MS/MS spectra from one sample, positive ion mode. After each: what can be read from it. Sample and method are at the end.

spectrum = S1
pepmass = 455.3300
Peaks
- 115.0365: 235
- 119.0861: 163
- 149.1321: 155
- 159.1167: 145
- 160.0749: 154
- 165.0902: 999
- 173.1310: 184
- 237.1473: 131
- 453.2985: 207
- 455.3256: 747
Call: By mass alone: 159.1167 C12H15+, 149.1321 C11H17+, 119.0861 C9H11+. Eluted at 9.5 min.

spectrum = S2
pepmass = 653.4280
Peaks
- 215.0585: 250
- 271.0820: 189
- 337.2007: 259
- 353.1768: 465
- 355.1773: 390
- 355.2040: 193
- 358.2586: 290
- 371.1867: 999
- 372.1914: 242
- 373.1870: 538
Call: Tentative formulas, best first: C35H62N2O7P+, score 0.13. Eluted at 10.0 min.

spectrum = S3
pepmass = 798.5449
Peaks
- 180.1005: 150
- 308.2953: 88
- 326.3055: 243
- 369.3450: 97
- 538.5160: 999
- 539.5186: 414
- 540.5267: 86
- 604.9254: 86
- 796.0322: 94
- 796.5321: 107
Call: Tentative composition C40H81NO12P+. Eluted at 12.0 min.

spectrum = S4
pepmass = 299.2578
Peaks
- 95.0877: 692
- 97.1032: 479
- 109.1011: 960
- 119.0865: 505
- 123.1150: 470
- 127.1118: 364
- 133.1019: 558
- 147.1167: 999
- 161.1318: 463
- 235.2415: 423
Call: The ion is C18H35O3+. Eluted at 9.7 min.

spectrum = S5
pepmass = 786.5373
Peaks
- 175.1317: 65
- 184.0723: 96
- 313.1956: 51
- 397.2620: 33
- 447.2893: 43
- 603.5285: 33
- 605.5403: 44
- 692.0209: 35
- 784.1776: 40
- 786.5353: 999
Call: Unknown. Eluted at 12.6 min.

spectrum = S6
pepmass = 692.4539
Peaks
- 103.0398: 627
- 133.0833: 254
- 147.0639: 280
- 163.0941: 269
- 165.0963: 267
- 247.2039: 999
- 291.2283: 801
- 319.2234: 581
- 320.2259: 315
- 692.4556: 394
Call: Tentative composition C35H66NO12+. This spectrum alone may not be enough to confirm it. Eluted at 9.4 min.

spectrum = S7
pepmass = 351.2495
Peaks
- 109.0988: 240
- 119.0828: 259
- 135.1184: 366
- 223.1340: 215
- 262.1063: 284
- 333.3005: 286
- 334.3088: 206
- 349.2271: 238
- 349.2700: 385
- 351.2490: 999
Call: The ion is C19H36NaO4+. Another ion of the same compound would help confirm this. Some main peaks are unassigned, so the spectrum may be mixed. Eluted at 9.5 min.

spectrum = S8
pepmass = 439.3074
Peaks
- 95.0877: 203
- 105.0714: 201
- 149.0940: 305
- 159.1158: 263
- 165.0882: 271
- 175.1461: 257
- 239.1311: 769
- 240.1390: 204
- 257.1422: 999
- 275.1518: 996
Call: Unassigned. Eluted at 9.3 min.

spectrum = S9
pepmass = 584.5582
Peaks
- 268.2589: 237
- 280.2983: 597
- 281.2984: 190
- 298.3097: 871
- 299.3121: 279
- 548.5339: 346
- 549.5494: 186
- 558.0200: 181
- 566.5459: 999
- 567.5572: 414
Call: Tentative composition C36H74NO4+. This scan alone may not settle the call. Eluted at 13.6 min.

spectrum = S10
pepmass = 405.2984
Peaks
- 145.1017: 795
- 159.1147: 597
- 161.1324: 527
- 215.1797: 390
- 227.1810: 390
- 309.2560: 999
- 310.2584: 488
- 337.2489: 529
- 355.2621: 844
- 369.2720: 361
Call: Tentative composition C25H41O4+. This scan alone may not settle the call. Eluted at 8.7 min.

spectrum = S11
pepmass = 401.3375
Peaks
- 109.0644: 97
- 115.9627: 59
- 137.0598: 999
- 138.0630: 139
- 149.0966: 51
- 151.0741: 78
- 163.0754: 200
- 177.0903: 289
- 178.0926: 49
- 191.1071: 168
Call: By mass alone: 137.0598 C8H9O2+, 109.0644 C7H9O+. Tentative formulas, best first: C22H45N2O4+, score 0.21. Eluted at 11.3 min.

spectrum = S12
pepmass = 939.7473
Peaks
- 337.2034: 310
- 343.2213: 999 (C17H31N2O5+)
- 344.2238: 198
- 355.2141: 306 (C18H32N2O3P+)
- 356.2173: 128
- 635.4525: 565
- 636.4565: 538 (C33H67NO8P+)
- 637.4657: 649
- 638.4712: 297
- 639.4647: 164
Call: Tentative composition C54H104N2O8P+. Eluted at 9.8 min.

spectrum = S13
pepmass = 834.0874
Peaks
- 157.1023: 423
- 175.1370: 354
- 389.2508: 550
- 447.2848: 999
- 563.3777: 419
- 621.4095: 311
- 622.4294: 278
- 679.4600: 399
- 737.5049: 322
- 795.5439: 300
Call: Unknown. Eluted at 13.0 min.

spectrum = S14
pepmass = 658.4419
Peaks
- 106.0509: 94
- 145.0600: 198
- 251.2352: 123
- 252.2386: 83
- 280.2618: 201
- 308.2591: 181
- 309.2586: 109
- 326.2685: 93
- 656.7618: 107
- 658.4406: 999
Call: By mass alone: 145.0600 C5H9N2O3+. Eluted at 13.4 min.

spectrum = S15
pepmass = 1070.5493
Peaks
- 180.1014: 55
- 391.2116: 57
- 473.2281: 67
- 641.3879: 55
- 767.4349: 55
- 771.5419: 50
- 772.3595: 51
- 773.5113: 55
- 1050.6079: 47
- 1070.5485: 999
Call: C57H77N9NaO8S+; most likely C57H77N9O8S as [M+Na]+. No structure assigned. Another ion of the same compound would help confirm this. Eluted at 10.2 min.

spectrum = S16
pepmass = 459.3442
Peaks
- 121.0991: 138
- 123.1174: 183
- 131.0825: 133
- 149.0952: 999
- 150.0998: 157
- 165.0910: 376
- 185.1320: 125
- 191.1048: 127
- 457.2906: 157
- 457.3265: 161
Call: No annotation. Eluted at 9.1 min.

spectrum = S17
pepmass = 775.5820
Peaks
- 341.2821: 53
- 359.2932: 193
- 360.2973: 76
- 399.2859: 999 (C24H40NaO3+)
- 400.2885: 221
- 401.2887: 66
- 415.2499: 64
- 755.5305: 60
- 772.4859: 154
- 773.5059: 79
Call: Likely Lithocholic acid, CC(CCC(=O)O)C1CCC2C3CCC4CC(O)CCC4(C)C3CCC12C or a close isomer (C24H40O3, [2M+Na]+). Likely class: Steroids and steroid derivatives. Another ion of the same compound would help confirm this. Eluted at 9.2 min.

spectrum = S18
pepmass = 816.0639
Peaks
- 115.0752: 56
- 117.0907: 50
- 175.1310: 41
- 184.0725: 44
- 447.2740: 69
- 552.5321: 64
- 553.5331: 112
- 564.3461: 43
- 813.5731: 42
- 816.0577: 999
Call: By mass alone: 117.0907 C6H13O2+, 115.0752 C6H11O2+. Eluted at 12.8 min.

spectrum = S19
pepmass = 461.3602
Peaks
- 109.1004: 101 (C8H13+)
- 137.0959: 112 (C9H13O+)
- 164.0829: 75
- 165.0914: 999 (C10H13O2+)
- 166.0929: 129
- 205.1253: 104
- 231.1406: 60
- 321.2071: 76
- 427.3510: 101
- 461.3559: 56
Call: C29H49O4+; most likely C29H48O4 as [M+H]+. No structure assigned. Likely class: Prenol lipids. Eluted at 11.8 min.
Possible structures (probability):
  13'-carboxy-alpha-tocopherol, Cc1c(C)c2c(c(C)c1O)CCC(C)(CCCC(C)CCCC(C)CCCC(C)C(=O)O)O2 as [M+H]+ (0.48)
  Cc1c(C)c2c(c(C)c1O)CCC(C)(CCCC(C)CCCC(C)(O)CCC(O)C(C)(C)O)O2 as [M+H-H2O]+ (0.04)
  not listed (0.48)

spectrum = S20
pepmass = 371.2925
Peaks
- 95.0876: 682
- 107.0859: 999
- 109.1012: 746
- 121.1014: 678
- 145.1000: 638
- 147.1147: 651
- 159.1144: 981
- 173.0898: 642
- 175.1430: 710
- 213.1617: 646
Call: The ion is C25H39O2+. Some main peaks are unassigned, so the spectrum may be mixed. Eluted at 9.1 min.

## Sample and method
Species: Homo sapiens
Mass spectrometer: maXis
Preparation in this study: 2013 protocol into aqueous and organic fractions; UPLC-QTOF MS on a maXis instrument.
Method: aqueous extract, maXis
Material: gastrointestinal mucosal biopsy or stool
Data set: Human dataset
MassIVE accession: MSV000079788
